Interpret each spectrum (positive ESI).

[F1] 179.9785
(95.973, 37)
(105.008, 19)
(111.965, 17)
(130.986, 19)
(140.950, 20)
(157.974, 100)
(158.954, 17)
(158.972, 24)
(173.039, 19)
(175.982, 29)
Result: Reads as inorganic or metal-containing ion. A better scan would help confirm this. Eluted at 10.0 min.

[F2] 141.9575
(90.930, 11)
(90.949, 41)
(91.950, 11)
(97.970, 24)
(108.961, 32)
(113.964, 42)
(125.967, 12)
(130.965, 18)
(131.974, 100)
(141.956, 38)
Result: Reads as inorganic or metal-containing ion. A better scan would help confirm this. Eluted at 10.0 min.

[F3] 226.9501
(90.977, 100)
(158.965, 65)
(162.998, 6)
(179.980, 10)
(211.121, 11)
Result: Probably not a sample metabolite as such: salt cluster ion, C3HO4F3Na3+. A better scan would help confirm this. Eluted at 9.9 min.

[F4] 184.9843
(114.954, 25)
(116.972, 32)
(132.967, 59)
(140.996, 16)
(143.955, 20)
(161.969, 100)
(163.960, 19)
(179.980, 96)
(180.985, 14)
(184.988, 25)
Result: Reads as inorganic or metal-containing ion. Eluted at 10.0 min.

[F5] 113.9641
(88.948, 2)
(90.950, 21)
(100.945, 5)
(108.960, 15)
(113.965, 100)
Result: Probably not a sample metabolite as such: iron adduct ion, FeC2H4NO+. Eluted at 10.0 min.

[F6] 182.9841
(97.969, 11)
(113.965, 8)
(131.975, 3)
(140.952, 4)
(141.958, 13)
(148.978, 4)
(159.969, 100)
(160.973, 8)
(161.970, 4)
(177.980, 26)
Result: Reads as inorganic or metal-containing ion. Eluted at 10.0 min.

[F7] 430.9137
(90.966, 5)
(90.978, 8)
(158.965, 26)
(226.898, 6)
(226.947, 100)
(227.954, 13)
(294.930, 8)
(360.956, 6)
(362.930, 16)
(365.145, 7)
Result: Reads as inorganic or metal-containing ion. Eluted at 9.9 min.

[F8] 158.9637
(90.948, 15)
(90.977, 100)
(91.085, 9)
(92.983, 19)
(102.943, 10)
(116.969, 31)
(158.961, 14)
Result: Probably not a sample metabolite as such: salt cluster ion, C2H2O4Na3+. A better scan would help confirm this. Eluted at 9.9 min.

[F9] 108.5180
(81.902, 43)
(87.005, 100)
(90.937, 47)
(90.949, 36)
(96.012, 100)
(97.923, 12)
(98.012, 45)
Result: Reads as inorganic or metal-containing ion. A better scan would help confirm this. Eluted at 10.0 min.

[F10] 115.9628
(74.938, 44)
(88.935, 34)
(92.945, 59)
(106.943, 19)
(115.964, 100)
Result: Reads as inorganic or metal-containing ion. A better scan would help confirm this. Eluted at 10.0 min.

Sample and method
Source: Homo sapiens
MS platform: maXis
Study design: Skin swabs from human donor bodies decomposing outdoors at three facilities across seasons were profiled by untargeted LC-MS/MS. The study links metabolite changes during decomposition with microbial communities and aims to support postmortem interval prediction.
Treatment: decomposition of donor body outdoors
Material: skin swab
Clinical group: deceased
Method: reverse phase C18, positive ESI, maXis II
Extract: 80% methanol
Project: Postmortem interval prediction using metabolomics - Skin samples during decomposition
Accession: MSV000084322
